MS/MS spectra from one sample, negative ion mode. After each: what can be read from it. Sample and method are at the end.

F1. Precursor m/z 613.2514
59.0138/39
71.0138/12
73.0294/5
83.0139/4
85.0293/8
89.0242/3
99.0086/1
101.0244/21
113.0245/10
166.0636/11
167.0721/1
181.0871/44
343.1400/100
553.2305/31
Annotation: Ion formula probably C29H41O14-. CE 27.5.
Peak assignments: 59.0138 C2H3O2-; 71.0138 C3H3O2-; 73.0294 C3H5O2-; 83.0139 C4H3O2-; 85.0293 C4H5O2-; 101.0244 C4H5O3-; 113.0245 C5H5O3-; 166.0636 C9H10O3-•; 181.0871 C10H13O3-; 343.1400 C16H23O8-; 553.2305 C27H37O12-

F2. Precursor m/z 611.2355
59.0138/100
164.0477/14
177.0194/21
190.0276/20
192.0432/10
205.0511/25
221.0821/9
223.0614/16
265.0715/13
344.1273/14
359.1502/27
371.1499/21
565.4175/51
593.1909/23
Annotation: Ion formula probably C29H39O14-. CE 27.5.
Peak assignments: 59.0138 C2H3O2-; 164.0477 C9H8O3-•; 177.0194 C9H5O4-; 190.0276 C10H6O4-•; 205.0511 C11H9O4-; 221.0821 C12H13O4-; 223.0614 C11H11O5-; 265.0715 C13H13O6-; 344.1273 C19H20O6-•; 359.1502 C20H23O6-; 371.1499 C21H23O6-

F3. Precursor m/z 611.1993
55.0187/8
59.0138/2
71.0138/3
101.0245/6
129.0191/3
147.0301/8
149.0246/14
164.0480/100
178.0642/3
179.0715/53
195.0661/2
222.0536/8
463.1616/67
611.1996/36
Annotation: Ion formula probably C28H35O15-. CE 27.5.
Peak assignments: 55.0187 C3H3O-; 101.0245 C4H5O3-; 147.0301 C5H7O5-; 149.0246 C8H5O3-; 164.0480 C9H8O3-•; 179.0715 C10H11O3-; 463.1616 C23H27O10-; 611.1996 C28H35O15- (precursor)

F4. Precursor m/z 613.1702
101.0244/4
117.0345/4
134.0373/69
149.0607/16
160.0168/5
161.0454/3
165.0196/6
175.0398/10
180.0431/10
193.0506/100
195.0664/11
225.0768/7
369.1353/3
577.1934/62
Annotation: Ion formula probably C28H34ClO13-. CE 27.5.
Peak assignments: 134.0373 C8H6O2-•; 149.0607 C9H9O2-; 165.0196 C8H5O4-; 175.0398 C10H7O3-; 180.0431 C9H8O4-•; 193.0506 C10H9O4-; 195.0664 C10H11O4-; 225.0768 C11H13O5-; 577.1934 C28H33O13-

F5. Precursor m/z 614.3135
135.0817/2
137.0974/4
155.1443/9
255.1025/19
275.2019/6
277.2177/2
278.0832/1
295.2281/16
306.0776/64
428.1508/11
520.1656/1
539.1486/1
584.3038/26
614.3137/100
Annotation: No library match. Formula candidates: C37H44NO7- (92% of fragment height). Neutral losses: CH2O to 584.3038. Low-mass fragments fit 155.1443 C10H19O-, 137.0974 C9H13O-. CE 27.5.

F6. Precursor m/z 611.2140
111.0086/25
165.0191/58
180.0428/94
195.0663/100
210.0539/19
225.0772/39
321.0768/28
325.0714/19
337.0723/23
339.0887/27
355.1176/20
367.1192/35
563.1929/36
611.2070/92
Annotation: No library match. Formula candidates: C32H35O12- (93% of fragment height). The first would be C32H36O12 as [M-H]-. Under C32H35O12-: assigned ions: 563.1929 C31H31O10-, 367.1192 C21H19O6-, 355.1176 C20H19O6-, 339.0887 C19H15O6-, 337.0723 C19H13O6-, 325.0714 C18H13O6-, 321.0768 C19H13O5-, 225.0772 C11H13O5-, 195.0663 C10H11O4-, 165.0191 C8H5O4-, 111.0086 C5H3O3-. CE 27.5.

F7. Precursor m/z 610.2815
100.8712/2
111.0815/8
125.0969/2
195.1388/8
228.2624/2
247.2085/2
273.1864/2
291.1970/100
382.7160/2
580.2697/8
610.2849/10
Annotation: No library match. Formula candidates: C37H40NO7- (79% of fragment height). The first would be C37H41NO7 as [M-H]-. Under C37H40NO7-: fragment formulas: 580.2697 C36H38NO6-, 291.1970 C18H27O3-, 195.1388 C12H19O2-, 111.0815 C7H11O-. CE 27.5.

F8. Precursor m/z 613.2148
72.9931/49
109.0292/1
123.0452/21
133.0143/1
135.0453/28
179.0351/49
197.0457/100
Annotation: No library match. Formula candidates: C28H37O15- (100% of fragment height). The first would be C28H38O15 as [M-H]-. Under C28H37O15-: fragments: 197.0457 C9H9O5-, 179.0351 C9H7O4-, 135.0453 C8H7O2-, 123.0452 C7H7O2-, 72.9931 C2HO3-. CE 27.5.

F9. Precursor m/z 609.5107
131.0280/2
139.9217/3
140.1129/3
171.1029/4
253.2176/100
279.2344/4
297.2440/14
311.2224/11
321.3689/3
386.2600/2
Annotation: Ion formula probably C37H69O6-. CE 27.5.
Peak assignments: 253.2176 C16H29O2-; 297.2440 C18H33O3-; 311.2224 C18H31O4-

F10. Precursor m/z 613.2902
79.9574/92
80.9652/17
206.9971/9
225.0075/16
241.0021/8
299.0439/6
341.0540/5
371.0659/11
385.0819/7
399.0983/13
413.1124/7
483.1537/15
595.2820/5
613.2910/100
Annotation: Ion formula probably C27H49O13S-. CE 27.5.
Peak assignments: 80.9652 HO3S-; 206.9971 C6H7O6S-; 225.0075 C6H9O7S-; 241.0021 C6H9O8S-; 299.0439 C9H15O9S-; 341.0540 C11H17O10S-; 371.0659 C12H19O11S-; 385.0819 C13H21O11S-; 399.0983 C14H23O11S-; 413.1124 C15H25O11S-; 483.1537 C19H31O12S-; 595.2820 C27H47O12S-; 613.2910 C27H49O13S- (precursor)

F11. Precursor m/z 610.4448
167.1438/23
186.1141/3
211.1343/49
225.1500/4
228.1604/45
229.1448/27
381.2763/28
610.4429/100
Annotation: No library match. Formula candidates: C31H65NO8P- (100% of fragment height); C33H60N3O7- (100% of fragment height). Under C31H65NO8P-: main product ions: 381.2763 C19H42O5P-, 229.1448 C12H21O4-, 228.1604 C12H22NO3-, 225.1500 C13H21O3-, 211.1343 C12H19O3-, 186.1141 C9H16NO3-, 167.1438 C11H19O-. CE 27.5.

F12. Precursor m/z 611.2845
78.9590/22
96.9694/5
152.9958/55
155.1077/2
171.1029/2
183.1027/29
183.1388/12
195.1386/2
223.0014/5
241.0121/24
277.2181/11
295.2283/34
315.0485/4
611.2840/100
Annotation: Likely the lipid PI 18:1 (C27H49O13P, [M-H]-). CE 27.5.
Peak assignments: 78.9590 O3P-; 96.9694 H2O4P-; 152.9958 C3H6O5P-; 183.1027 C10H15O3-; 183.1388 C11H19O2-; 223.0014 C6H8O7P-; 241.0121 C6H10O8P-; 277.2181 C18H29O2-; 295.2283 C18H31O3-; 315.0485 C9H16O10P-; 611.2840 C27H48O13P- (precursor)

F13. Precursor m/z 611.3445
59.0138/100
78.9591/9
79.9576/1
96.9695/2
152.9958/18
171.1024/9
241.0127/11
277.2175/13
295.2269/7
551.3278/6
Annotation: Ion formula probably C32H51O11-. CE 27.5.
Peak assignments: 59.0138 C2H3O2-; 171.1024 C9H15O3-; 277.2175 C18H29O2-; 295.2269 C18H31O3-
Structure candidates for C31H50O9 [M+HCOO]-, most likely first: Rebecsinib, CCC(OC)C(C)C1OC1C(O)C(C)C=CC=C(C)C1OC(=O)CC(O)CCC(C)(O)C(OC(C)=O)C=CC1C 44%; something else 56%

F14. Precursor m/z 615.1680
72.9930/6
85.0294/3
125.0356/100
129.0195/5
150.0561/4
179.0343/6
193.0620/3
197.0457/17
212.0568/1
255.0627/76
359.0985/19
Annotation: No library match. Formula candidates: C25H31N2O16- (94% of fragment height). The first would be C25H32N2O16 as [M-H]-. Under C25H31N2O16-: assigned ions: 359.0985 C15H19O10-, 255.0627 C10H11N2O6-, 197.0457 C9H9O5-, 179.0343 C9H7O4-, 150.0561 C8H8NO2-, 129.0195 C5H5O4-, 125.0356 C5H5N2O2-, 72.9930 C2HO3-. CE 27.5.

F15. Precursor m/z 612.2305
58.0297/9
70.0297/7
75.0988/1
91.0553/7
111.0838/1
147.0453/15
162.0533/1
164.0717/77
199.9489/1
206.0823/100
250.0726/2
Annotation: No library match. Formula candidates: C28H38NO14- (91% of fragment height). The first would be C28H39NO14 as [M-H]-. Under C28H38NO14-: fragment formulas: 206.0823 C11H12NO3-, 164.0717 C9H10NO2-, 147.0453 C9H7O2-, 91.0553 C7H7-, 70.0297 C3H4NO-, 58.0297 C2H4NO-. CE 27.5.

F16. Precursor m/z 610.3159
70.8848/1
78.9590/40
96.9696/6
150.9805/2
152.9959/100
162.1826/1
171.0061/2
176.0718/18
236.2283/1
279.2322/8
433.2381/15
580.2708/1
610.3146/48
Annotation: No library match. Formula candidates: C31H49NO9P- (91% of fragment height). The first would be C31H50NO9P as [M-H]-. Under C31H49NO9P-: fragment formulas: 279.2322 C18H31O2-, 176.0718 C10H10NO2-, 152.9959 C3H6O5P-, 96.9696 H2O4P-, 78.9590 O3P-. CE 27.5.

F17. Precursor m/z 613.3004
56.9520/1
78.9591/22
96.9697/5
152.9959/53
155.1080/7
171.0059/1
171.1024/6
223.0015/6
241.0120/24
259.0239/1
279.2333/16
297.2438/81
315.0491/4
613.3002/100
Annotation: Likely the lipid PI 18:0 (C27H51O13P, [M-H]-). CE 27.5.
Peak assignments: 78.9591 O3P-; 96.9697 H2O4P-; 152.9959 C3H6O5P-; 155.1080 C9H15O2-; 171.1024 C9H15O3-; 223.0015 C6H8O7P-; 241.0120 C6H10O8P-; 279.2333 C18H31O2-; 297.2438 C18H33O3-; 315.0491 C9H16O10P-; 613.3002 C27H50O13P- (precursor)

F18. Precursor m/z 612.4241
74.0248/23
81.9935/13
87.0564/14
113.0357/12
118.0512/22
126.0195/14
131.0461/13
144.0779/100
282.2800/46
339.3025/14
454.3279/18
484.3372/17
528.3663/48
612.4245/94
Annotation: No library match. Formula candidates: C32H58N3O8- (95% of fragment height). Low-mass fragments fit 144.0779 C5H10N3O2-, 126.0195 C5H4NO3-, 118.0512 C4H8NO3-, 113.0357 C4H5N2O2-, 87.0564 C3H7N2O-, 74.0248 C2H4NO2-. CE 27.5.

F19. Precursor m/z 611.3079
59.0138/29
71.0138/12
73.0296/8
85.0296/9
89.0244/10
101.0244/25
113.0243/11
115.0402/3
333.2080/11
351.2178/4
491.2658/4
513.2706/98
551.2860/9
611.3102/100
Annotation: Ion formula probably C31H47O12-. CE 27.5.
Peak assignments: 59.0138 C2H3O2-; 71.0138 C3H3O2-; 73.0296 C3H5O2-; 85.0296 C4H5O2-; 89.0244 C3H5O3-; 101.0244 C4H5O3-; 113.0243 C5H5O3-; 333.2080 C20H29O4-; 351.2178 C20H31O5-; 491.2658 C27H39O8-; 513.2706 C26H41O10-; 551.2860 C29H43O10-; 611.3102 C31H47O12- (precursor)

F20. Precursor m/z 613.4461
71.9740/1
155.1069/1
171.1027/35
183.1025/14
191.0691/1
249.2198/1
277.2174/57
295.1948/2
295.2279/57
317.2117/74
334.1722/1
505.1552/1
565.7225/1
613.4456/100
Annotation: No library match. Formula candidates: C38H61O6- (79% of fragment height). The first would be C38H62O6 as [M-H]-. Under C38H61O6-: assigned ions: 317.2117 C20H29O3-, 295.2279 C18H31O3-, 277.2174 C18H29O2-, 183.1025 C10H15O3-, 171.1027 C9H15O3-. CE 27.5.

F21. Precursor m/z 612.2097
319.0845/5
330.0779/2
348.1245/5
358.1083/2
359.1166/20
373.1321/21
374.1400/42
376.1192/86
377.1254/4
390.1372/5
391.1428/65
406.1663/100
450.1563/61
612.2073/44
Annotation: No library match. Formula candidates: C31H34NO12- (97% of fragment height). The first would be C31H35NO12 as [M-H]-. Under C31H34NO12-: fragment formulas: 450.1563 C25H24NO7-, 406.1663 C24H24NO5-, 376.1192 C22H18NO5-, 374.1400 C23H20NO4-, 348.1245 C21H18NO4-. Neutral losses: C6H10O5 to 450.1563. CE 27.5.

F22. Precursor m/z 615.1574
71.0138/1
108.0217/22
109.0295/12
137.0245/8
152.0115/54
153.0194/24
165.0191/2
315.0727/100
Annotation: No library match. Formula candidates: C26H31O17- (100% of fragment height). The first would be C26H32O17 as [M-H]-. Under C26H31O17-: fragments: 315.0727 C13H15O9-, 153.0194 C7H5O4-, 137.0245 C7H5O3-, 109.0295 C6H5O2-. CE 27.5.

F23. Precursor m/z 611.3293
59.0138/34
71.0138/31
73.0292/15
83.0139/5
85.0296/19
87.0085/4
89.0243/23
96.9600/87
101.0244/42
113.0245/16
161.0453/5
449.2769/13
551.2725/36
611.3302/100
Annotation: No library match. Formula: undetermined. Neutral losses: C6H10O5 to 449.2769. Low-mass fragments fit 113.0245 C5H5O3-, 101.0244 C4H5O3-, 89.0243 C3H5O3-, 85.0296 C4H5O2-, 83.0139 C4H3O2-, 73.0292 C3H5O2-, 71.0138 C3H3O2-, 59.0138 C2H3O2-. CE 27.5.

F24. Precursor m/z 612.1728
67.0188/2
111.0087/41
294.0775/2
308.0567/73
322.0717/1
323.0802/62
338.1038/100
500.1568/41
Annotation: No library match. Formula candidates: C30H30NO13- (100% of fragment height). The first would be C30H31NO13 as [M-H]-. Under C30H30NO13-: peaks explained: 500.1568 C25H26NO10-, 338.1038 C19H16NO5-, 308.0567 C17H10NO5-, 111.0087 C5H3O3-. CE 27.5.

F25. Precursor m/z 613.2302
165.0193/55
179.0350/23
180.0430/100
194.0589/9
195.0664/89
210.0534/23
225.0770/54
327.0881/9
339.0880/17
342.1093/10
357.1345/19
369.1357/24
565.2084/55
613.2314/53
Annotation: Likely formula C32H38O12 ([M-H]-, ion C32H37O12-). CE 27.5.
Peak assignments: 165.0193 C8H5O4-; 179.0350 C9H7O4-; 180.0430 C9H8O4-•; 195.0664 C10H11O4-; 210.0534 C10H10O5-•; 225.0770 C11H13O5-; 327.0881 C18H15O6-; 339.0880 C19H15O6-; 357.1345 C20H21O6-; 369.1357 C21H21O6-; 565.2084 C31H33O10-; 613.2314 C32H37O12- (precursor)
Structure candidates for C32H38O12 [M-H]-, most likely first: buddlenol C, COc1cc(C(O)C(CO)Oc2c(OC)cc(C3OCC4C(c5cc(OC)c(O)c(OC)c5)OCC34)cc2OC)ccc1O 9%; COc1cc(C(O)C(CO)Oc2c(OC)cc(C3Oc4c(OC)cc(C=CCO)cc4C3CO)cc2OC)cc(OC)c1O (in silico) 7%; something else 84%

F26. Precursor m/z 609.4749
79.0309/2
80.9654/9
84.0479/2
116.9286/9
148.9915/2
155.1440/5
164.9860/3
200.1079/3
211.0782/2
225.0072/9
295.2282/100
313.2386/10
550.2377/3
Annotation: Ion formula probably C36H65O7-. CE 27.5.
Peak assignments: 155.1440 C10H19O-; 295.2282 C18H31O3-; 313.2386 C18H33O4-

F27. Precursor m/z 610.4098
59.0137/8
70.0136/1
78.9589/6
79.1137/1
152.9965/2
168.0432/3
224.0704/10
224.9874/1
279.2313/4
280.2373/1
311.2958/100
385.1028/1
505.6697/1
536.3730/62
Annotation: Likely the lipid LPC 20:0 (C28H58NO7P, [M+CH3COO]-). CE 27.5.
Peak assignments: 59.0137 C2H3O2-; 78.9589 O3P-; 224.0704 C7H15NO5P-; 311.2958 C20H39O2-; 536.3730 C27H55NO7P-

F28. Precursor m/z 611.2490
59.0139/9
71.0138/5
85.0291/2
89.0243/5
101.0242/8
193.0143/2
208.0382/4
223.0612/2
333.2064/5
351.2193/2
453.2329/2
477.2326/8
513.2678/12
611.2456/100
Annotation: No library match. Formula: undetermined. Low-mass fragments fit 101.0242 C4H5O3-, 89.0243 C3H5O3-, 85.0291 C4H5O2-, 71.0138 C3H3O2-, 59.0139 C2H3O2-. CE 27.5.

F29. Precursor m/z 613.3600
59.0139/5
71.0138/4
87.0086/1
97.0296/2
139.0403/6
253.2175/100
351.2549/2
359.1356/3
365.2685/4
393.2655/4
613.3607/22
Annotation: Ion formula probably C32H53O11-. CE 27.5.
Peak assignments: 59.0139 C2H3O2-; 71.0138 C3H3O2-; 139.0403 C7H7O3-; 253.2175 C16H29O2-; 365.2685 C22H37O4-; 393.2655 C23H37O5-; 613.3607 C32H53O11- (precursor)

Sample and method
Study organism: Coptis chinensis
Instrument: Q Exactive
Project: Reference metabolome of Coptis chinensis, several tissues, redundant spectra removed
